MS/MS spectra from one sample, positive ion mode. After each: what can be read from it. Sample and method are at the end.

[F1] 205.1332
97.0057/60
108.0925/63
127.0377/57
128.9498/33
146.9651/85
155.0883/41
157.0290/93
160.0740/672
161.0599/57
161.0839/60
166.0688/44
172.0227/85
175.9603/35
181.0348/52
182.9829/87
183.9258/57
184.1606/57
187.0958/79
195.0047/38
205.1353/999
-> Composition C12H17N2O+; not identified further. A better scan would help confirm this. Retention time: 0.6 min.

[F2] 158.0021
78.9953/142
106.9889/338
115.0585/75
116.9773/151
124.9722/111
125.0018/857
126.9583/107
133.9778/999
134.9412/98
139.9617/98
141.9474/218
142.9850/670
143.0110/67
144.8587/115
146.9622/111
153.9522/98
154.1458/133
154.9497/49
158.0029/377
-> Likely inorganic or metal-containing ion. Retention time: 0.7 min.

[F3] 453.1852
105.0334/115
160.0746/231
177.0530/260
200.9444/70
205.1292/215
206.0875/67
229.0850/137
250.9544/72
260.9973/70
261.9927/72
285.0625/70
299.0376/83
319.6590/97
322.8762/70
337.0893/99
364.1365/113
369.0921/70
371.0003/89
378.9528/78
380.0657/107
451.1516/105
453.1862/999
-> Ion C21H29N2O9+, likely [M+H]+ of C21H28N2O9; structure open. A better scan would help confirm this. Retention time: 1.5 min.
Annotated peaks: m/z 453.1862 C21H29N2O9+ (precursor); m/z 369.0921 C15H17N2O9+ loss of C6H12; m/z 364.1365 C18H22NO7+ loss of C3H7NO2; m/z 337.0893 C16H17O8+ loss of C5H12N2O; m/z 299.0376 C12H11O9+ loss of C9H18N2; m/z 285.0625 C12H13O8+ loss of C9H16N2O; m/z 260.9973 C7H5N2O9+ loss of C14H24; m/z 229.0850 C14H13O3+; m/z 177.0530 C10H9O3+; m/z 160.0746 C10H10NO+; m/z 105.0334 C7H5O+
Candidates for C21H28N2O9 [M+H]+, with the chance of each: 0.10 CN(C)CCc1c[nH]c2ccc(OC3OC(COC(=O)CC(=O)O)C(O)C(O)C3O)cc12 (in silico); 0.05 CN(C)CCc1c[nH]c2cccc(OC3OC(COC(=O)CC(=O)O)C(O)C(O)C3O)c12 (in silico); 0.85 something else

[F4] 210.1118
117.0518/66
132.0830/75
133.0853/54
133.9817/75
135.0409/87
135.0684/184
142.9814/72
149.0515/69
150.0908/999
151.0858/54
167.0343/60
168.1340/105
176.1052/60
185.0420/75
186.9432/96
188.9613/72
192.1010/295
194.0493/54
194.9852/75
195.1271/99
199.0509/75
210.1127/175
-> Ion C11H16NO3+, likely [M+H]+ of C11H15NO3; structure open. Retention time: 1.6 min.
Annotated peaks: m/z 210.1127 C11H16NO3+ (precursor); m/z 192.1010 C11H14NO2+ loss of H2O; m/z 150.0908 C9H12NO+ loss of C2H4O2
Candidates for C11H15NO3 [M+H]+, with the chance of each: 0.19 CC(=O)N(C)CC(O)c1cccc(O)c1; 0.81 something else

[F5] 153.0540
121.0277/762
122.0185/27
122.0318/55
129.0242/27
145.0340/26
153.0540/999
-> Ion C8H9O3+, likely [M+H]+ of C8H8O3; structure open. Retention time: 2.6 min.
Annotated peaks: m/z 153.0540 C8H9O3+ (precursor); m/z 121.0277 C7H5O2+ loss of CH4O
Candidates for C8H8O3 [M+H]+, with the chance of each: 0.37 methyl oxepine-4-carboxylate, COC(=O)C1=CC=COC=C1; 0.11 Methyl salicylate, COC(=O)c1ccccc1O; 0.52 something else

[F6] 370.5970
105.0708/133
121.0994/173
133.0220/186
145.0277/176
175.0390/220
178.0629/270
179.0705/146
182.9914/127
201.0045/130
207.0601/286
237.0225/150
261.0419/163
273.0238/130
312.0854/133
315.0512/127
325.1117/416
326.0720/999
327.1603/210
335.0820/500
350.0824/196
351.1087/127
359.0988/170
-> Fragments with one fitting formula: 105.0708 C8H9+. Retention time: 2.7 min.

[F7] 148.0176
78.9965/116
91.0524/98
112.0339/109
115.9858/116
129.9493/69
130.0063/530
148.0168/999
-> Precursor loses H2O to 130.0063. Tentative formulas, best first: C3H6N3O2S+, score 0.70. Top candidate: [M+H]+ of C3H5N3O2S. Retention time: 3.0 min.

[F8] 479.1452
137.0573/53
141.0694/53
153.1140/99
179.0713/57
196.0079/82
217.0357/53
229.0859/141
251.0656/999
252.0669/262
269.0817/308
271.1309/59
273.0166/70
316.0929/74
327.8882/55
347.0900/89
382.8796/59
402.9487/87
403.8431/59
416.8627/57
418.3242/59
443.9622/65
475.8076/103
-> Composition C28H24NaO6+; not identified further. A better scan would help confirm this. Retention time: 3.8 min.
Annotated peaks: m/z 269.0817 C16H13O4+; m/z 251.0656 C14H12NaO3+; m/z 229.0859 C14H13O3+; m/z 179.0713 C10H11O3+; m/z 141.0694 C11H9+; m/z 137.0573 C6H10NaO2+

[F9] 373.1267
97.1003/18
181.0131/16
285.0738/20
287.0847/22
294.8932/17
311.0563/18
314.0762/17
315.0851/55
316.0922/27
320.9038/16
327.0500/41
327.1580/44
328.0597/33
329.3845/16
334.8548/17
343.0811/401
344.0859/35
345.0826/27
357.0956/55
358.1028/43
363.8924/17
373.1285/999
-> Ion C20H21O7+, likely [M+H]+ of C20H20O7; structure open. Retention time: 4.5 min.
Annotated peaks: m/z 373.1285 C20H21O7+ (precursor); m/z 357.0956 C19H17O7+ loss of CH4; m/z 343.0811 C18H15O7+ loss of C2H6; m/z 315.0851 C17H15O6+ loss of C3H6O; m/z 311.0563 C17H11O6+ loss of C3H10O; m/z 285.0738 C16H13O5+ loss of C4H8O2; m/z 97.1003 C7H13+

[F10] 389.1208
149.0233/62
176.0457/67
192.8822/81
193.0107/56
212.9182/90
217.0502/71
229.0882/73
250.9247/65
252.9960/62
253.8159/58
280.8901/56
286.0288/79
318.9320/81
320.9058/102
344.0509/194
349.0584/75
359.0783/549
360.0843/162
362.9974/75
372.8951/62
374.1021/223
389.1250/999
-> Composition C20H21O8+; not identified further. A better scan would help confirm this. Retention time: 4.6 min.

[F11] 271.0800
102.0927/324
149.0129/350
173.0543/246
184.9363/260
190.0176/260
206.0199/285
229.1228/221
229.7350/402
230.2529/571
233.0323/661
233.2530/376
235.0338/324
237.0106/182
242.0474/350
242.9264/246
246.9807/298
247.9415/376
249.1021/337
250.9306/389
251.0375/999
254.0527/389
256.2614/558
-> Precursor loses NH3 to 254.0527. Retention time: 5.3 min.

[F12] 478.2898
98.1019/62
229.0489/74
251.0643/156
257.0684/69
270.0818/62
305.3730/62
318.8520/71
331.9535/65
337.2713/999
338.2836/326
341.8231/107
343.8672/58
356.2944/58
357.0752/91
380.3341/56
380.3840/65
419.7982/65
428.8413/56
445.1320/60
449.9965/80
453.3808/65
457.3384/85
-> Tentatively the lipid LPE 18:2 (C23H44NO7P, [M+H]+). Retention time: 6.8 min.
Annotated peaks: m/z 338.2836 C17H41NO3P+ loss of C6H4O4; m/z 337.2713 C21H37O3+ loss of C2H8NO4P

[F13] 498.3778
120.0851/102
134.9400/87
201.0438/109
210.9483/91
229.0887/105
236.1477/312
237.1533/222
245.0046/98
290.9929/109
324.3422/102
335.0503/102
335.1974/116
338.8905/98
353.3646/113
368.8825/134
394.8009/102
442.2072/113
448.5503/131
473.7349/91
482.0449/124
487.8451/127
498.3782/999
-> Tentative composition C28H52NO6+. A better scan would help confirm this. Retention time: 7.5 min.

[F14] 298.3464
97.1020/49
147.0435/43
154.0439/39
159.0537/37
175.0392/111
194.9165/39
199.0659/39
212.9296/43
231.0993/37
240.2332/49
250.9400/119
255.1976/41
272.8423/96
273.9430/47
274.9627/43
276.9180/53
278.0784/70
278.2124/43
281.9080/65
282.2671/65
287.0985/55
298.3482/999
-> Tentative composition C20H44N+. Retention time: 7.6 min.

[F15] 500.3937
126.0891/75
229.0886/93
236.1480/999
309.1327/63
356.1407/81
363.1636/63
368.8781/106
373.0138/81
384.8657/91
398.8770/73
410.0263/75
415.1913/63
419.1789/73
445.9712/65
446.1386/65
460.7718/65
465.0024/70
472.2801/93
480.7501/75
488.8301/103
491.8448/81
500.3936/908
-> Tentative composition C28H54NO6+. Retention time: 7.9 min.
Annotated peaks: m/z 500.3936 C28H54NO6+ (precursor); m/z 236.1480 C10H22NO5+

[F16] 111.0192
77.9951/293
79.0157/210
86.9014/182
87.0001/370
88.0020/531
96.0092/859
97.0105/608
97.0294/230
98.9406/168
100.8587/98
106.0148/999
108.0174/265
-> Fragments with one fitting formula: 96.0092 C4H2NO2+. Retention time: 8.3 min.

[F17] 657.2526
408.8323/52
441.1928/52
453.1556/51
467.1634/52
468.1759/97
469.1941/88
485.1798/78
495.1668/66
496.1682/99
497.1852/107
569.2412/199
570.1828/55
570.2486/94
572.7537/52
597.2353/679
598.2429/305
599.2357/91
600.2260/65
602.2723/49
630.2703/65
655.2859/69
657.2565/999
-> Tentative composition C35H37N4O9+. Another ion of the same compound would help confirm this. Retention time: 8.5 min.
Annotated peaks: m/z 657.2565 C35H37N4O9+ (precursor); m/z 600.2260 C34H34NO9+ loss of CH3N3; m/z 599.2357 C34H35N2O8+ loss of CH2N2O; m/z 597.2353 C33H33N4O7+ loss of C2H4O2; m/z 570.1828 C31H28N3O8+ loss of C4H9NO; m/z 569.2412 C32H33N4O6+ loss of C3H4O3

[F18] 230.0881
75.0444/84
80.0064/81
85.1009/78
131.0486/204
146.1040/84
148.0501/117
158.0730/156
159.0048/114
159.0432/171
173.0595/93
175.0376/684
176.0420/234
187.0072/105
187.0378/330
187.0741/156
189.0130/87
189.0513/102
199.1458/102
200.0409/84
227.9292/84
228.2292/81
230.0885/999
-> No confident match or formula. Retention time: 9.0 min.

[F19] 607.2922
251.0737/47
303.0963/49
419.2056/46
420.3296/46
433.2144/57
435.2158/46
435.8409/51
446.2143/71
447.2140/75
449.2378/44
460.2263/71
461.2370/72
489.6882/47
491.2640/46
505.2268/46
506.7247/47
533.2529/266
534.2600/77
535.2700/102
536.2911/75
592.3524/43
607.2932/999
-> Ion C36H39N4O5+, likely [M+H]+ of C36H38N4O5; structure open. Class: Tetrapyrroles and derivatives. A better scan would help confirm this. Retention time: 10.2 min.
Annotated peaks: m/z 607.2932 C36H39N4O5+ (precursor); m/z 536.2911 C34H38N3O3+ loss of C2HNO2; m/z 535.2700 C33H35N4O3+ loss of C3H4O2; m/z 534.2600 C35H36NO4+ loss of CH3N3O; m/z 533.2529 C33H33N4O3+ loss of C3H6O2; m/z 505.2268 C31H29N4O3+ loss of C5H10O2; m/z 491.2640 C28H35N4O4+ loss of C8H4O; m/z 461.2370 C30H29N4O+ loss of C6H10O4; m/z 446.2143 C31H28NO2+ loss of C5H11N3O3; m/z 419.2056 C24H27N4O3+ loss of C12H12O2; m/z 303.0963 C15H15N2O5+

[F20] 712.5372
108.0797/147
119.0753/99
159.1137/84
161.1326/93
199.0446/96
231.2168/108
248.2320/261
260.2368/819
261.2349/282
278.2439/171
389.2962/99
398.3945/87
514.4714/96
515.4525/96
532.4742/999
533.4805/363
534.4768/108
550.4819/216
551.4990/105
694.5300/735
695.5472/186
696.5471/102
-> Tentatively the lipid HexCer 34:3;O3 (C40H73NO9, [M+H]+). Retention time: 11.1 min.
Annotated peaks: m/z 694.5300 C40H72NO8+ loss of H2O; m/z 551.4990 C35H67O4+ loss of C5H7NO5; m/z 550.4819 C34H64NO4+ loss of C6H10O5; m/z 532.4742 C34H62NO3+ loss of C6H12O6; m/z 260.2368 C18H30N+; m/z 199.0446 C5H11O8+; m/z 161.1326 C12H17+; m/z 108.0797 C7H10N+

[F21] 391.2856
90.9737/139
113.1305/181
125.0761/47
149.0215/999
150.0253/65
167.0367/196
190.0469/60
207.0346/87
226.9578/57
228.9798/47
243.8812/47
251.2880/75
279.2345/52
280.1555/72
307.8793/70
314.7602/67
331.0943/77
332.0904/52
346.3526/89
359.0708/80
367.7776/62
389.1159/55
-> Ion C24H39O4+, likely [M+H]+ of C24H38O4; structure open. Some main peaks are unassigned, so the spectrum may be mixed. Retention time: 11.5 min.

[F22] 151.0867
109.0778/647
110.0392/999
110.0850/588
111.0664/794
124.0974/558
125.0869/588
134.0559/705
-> Tentative composition C8H11N2O+. Retention time: 13.3 min.

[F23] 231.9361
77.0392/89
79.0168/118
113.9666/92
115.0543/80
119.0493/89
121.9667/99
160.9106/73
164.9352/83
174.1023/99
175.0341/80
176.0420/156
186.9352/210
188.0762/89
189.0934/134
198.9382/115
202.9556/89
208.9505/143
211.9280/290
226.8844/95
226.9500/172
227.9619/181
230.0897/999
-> No confident match or formula. Retention time: 15.0 min.

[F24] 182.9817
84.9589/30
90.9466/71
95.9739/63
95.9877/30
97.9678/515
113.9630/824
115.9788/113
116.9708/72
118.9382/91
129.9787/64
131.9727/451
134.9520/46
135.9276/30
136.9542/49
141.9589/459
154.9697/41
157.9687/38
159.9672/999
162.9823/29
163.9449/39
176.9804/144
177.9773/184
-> Likely inorganic or metal-containing ion. Retention time: 15.0 min.

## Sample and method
Source: Citrus sinensis
MS platform: maXis 4G
Preparation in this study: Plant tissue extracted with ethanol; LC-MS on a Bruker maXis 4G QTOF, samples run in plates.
Sample metadata: strain: Valencia; genotype: rootstock: Swingle; health: Unclassified; material: Budwood; hlb disease rating: 3
Data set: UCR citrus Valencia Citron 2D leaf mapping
